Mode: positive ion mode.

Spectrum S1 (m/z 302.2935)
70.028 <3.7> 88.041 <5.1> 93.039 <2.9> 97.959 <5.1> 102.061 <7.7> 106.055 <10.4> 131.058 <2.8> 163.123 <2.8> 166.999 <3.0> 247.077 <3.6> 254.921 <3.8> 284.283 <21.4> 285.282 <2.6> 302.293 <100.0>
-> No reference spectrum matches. No formula scored well. Mass differences fit H2O to 284.283. Retention time: 265 s.

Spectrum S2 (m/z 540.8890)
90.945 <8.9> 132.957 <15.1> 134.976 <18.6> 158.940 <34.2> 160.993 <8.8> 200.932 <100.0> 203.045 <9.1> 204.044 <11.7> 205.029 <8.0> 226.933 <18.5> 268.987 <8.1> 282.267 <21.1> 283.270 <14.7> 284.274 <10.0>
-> Reads as inorganic or metal-containing ion. Confidence 0.80. Retention time: 645 s.

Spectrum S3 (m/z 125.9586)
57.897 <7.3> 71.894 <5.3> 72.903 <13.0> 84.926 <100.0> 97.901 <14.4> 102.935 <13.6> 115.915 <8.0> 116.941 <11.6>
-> Reads as inorganic or metal-containing ion. Confidence 0.80. Retention time: 744 s.

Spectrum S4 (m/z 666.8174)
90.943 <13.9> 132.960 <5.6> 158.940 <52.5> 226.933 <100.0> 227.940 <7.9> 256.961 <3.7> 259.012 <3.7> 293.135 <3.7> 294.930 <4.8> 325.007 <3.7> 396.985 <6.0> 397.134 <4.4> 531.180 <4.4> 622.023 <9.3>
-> Reads as inorganic or metal-containing ion. Confidence 0.80. Retention time: 688 s.

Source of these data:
Sample origin: Cyanobacteria
Instrument: maXis
Method: C18 reversed phase, ESI, maXis Q-TOF
Dataset: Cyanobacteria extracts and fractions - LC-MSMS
